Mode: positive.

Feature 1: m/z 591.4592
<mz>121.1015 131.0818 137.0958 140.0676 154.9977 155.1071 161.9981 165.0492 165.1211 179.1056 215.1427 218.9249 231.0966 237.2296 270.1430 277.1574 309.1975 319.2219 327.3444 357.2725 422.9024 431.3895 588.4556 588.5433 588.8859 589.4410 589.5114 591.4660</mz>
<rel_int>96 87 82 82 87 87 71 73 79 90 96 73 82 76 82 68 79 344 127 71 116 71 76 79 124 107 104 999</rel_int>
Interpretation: Low-mass fragments fit 137.0958 C9H13O+, 131.0818 C5H11N2O2+, 121.1015 C9H13+. RT = 515 s

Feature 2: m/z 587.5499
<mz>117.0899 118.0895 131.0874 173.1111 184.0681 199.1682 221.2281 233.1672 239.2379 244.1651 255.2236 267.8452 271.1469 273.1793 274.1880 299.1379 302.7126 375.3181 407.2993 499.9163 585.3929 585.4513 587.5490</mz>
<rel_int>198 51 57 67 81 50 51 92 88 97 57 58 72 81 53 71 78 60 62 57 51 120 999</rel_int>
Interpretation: Tentative composition C36H72N2NaO2+. This ion alone may not settle the call. RT = 527 s

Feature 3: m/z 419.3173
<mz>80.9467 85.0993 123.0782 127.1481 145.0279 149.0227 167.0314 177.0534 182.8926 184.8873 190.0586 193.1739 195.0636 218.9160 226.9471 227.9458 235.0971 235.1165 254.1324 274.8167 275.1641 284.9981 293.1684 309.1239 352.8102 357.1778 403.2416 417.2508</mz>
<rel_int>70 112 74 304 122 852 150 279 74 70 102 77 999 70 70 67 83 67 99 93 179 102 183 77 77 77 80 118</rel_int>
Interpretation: Tentative composition C26H43O4+. A better scan would help confirm this. RT = 516 s

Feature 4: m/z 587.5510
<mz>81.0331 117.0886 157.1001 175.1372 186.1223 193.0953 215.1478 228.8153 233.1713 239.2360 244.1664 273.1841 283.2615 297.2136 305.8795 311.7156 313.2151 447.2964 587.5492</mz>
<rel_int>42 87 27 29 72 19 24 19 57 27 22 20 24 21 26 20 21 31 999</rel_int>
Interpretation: Tentative composition C36H72N2NaO2+. This ion alone may not settle the call. RT = 532 s

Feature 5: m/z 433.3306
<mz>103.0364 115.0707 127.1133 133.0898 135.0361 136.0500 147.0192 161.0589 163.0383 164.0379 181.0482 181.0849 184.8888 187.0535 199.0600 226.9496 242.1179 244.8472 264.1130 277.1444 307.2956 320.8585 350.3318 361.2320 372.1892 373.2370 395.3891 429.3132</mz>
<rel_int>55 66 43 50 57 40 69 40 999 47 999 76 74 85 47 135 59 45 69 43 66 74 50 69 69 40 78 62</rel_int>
<ann>"" "" "" "" "" "" "" "C10H9O2+" "C9H7O3+" "" "C9H9O4+" "C10H13O3+" "" "" "" "" "" "" "" "" "" "" "" "" "" "" "" ""</ann>
Interpretation: Tentative composition C27H45O4+. A better scan would help confirm this. (p = 0.81). RT = 515 s

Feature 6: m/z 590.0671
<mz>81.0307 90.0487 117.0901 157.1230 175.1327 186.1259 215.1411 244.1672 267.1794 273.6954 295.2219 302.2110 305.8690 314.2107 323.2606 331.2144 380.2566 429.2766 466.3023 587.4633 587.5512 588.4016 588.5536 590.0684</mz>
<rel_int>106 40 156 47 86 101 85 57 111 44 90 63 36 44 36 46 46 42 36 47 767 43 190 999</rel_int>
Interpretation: Reads as inorganic or metal-containing ion. (p = 0.80). RT = 529 s

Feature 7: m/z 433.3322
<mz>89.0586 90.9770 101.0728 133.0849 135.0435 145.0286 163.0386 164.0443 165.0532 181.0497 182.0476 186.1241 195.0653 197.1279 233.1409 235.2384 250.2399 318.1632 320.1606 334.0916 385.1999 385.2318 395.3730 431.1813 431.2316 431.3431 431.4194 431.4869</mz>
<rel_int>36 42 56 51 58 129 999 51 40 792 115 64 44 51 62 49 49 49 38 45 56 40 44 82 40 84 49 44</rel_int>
<ann>"" "" "" "" "C8H7O2+" "C9H5O2+" "C9H7O3+" "" "" "C9H9O4+" "" "" "C10H11O4+" "" "" "" "" "" "" "" "" "" "" "" "" "" "" ""</ann>
Interpretation: Tentative composition C27H45O4+. A better scan would help confirm this. (p = 0.81). RT = 514 s

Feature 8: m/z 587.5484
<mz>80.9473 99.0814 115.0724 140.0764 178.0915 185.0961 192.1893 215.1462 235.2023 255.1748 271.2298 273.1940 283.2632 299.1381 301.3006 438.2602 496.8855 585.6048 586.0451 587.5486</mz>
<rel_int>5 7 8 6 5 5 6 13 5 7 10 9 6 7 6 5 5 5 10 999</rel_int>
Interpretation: Tentative composition C36H72N2NaO2+. This ion alone may not settle the call. RT = 535 s

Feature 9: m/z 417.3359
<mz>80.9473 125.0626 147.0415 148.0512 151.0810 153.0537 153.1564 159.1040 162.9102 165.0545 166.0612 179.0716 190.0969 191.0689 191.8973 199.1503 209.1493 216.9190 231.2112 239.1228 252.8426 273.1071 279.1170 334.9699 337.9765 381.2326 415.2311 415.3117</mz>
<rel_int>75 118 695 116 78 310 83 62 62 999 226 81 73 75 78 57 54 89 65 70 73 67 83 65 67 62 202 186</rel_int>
<ann>"" "" "" "C9H8O2+•" "" "C8H9O3+" "" "" "" "C9H9O3+" "C9H10O3+•" "" "" "C11H11O3+" "" "" "" "" "C17H27+" "" "" "" "" "" "" "" "" ""</ann>
Interpretation: Ion C27H45O3+, likely [M+H]+ of C27H44O3; structure open. (p = 0.77). RT = 534 s.
Chance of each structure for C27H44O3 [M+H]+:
3-(4-octadecoxyphenyl)prop-2-enoic acid, CCCCCCCCCCCCCCCCCCOc1ccc(C=CC(=O)O)cc1 14%
Octadecyl cis-p-coumarate, CCCCCCCCCCCCCCCCCCOC(=O)C=Cc1ccc(O)cc1 6%
other 80%

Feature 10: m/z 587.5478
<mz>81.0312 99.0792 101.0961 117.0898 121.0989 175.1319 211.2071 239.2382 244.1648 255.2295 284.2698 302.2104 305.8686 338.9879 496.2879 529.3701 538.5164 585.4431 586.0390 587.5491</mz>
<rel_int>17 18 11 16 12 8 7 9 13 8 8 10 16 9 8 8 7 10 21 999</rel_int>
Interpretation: Composition C36H72N2NaO2+; not identified further. This ion alone may not settle the call. RT = 534 s

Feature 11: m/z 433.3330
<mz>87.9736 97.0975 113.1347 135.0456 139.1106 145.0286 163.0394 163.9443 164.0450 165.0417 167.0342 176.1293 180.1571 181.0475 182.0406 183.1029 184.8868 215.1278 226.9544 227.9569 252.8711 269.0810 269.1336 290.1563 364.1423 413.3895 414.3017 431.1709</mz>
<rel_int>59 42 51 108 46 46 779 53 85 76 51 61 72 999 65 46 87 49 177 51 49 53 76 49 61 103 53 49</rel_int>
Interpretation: Tentative composition C27H45O4+. A better scan would help confirm this. Some main peaks are unassigned, so the spectrum may be mixed. RT = 516 s

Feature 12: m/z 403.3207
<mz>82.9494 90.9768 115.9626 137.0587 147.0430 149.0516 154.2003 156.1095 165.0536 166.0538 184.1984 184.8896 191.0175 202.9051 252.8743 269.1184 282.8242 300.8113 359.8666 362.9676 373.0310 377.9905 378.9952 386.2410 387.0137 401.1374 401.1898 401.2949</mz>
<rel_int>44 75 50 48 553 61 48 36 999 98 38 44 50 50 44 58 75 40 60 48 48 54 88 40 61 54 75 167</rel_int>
<ann>"" "" "" "C8H9O2+" "C9H7O2+" "" "" "" "C9H9O3+" "" "" "" "" "" "" "" "" "" "" "" "" "" "" "" "" "" "" ""</ann>
Interpretation: Ion C26H43O3+, likely [M+H]+ of C26H42O3; structure open. (p = 0.76). RT = 520 s.
Chance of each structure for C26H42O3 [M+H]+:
methyl (E)-3-(4-hexadecoxyphenyl)prop-2-enoate, CCCCCCCCCCCCCCCCOc1ccc(C=CC(=O)OC)cc1 12%
3-[4-(3-hexylundecoxy)phenyl]prop-2-enoic acid, CCCCCCCCC(CCCCCC)CCOc1ccc(C=CC(=O)O)cc1 3%
CCCCCCCCCCCCCCCCCOC(=O)C=Cc1ccc(O)cc1 (in silico) 3%
other 82%

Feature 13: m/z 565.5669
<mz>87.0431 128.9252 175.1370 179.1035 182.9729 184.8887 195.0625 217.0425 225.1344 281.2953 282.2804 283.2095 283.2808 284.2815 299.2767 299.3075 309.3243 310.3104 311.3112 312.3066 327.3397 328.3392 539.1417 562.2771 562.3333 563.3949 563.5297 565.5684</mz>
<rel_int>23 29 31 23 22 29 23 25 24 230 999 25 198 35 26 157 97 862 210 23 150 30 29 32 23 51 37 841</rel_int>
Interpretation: Composition C36H73N2O2+; not identified further. A better scan would help confirm this. RT = 534 s

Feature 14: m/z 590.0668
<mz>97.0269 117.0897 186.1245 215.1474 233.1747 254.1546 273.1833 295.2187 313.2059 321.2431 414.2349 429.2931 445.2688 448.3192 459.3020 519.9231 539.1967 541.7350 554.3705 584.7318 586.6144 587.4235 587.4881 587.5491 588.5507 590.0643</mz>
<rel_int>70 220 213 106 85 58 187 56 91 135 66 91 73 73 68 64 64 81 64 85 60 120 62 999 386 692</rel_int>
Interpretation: Reads as inorganic or metal-containing ion. A better scan would help confirm this. (p = 0.78). RT = 527 s

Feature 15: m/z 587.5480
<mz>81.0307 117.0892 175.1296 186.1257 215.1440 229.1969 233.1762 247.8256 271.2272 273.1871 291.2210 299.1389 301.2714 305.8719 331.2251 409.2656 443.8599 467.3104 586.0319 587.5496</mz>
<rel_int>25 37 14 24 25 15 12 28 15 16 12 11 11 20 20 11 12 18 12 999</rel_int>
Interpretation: Composition C36H72N2NaO2+; not identified further. This ion alone may not settle the call. RT = 533 s

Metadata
Sample origin: Homo sapiens
MS platform: impact
Sample: clinical group: healthy; method: C18 reverse phase, ESI positive, Maxis Impact HD; time: day 12; extract: ethanol-water (9:1); material: feces
Title: Malawi Legume Study
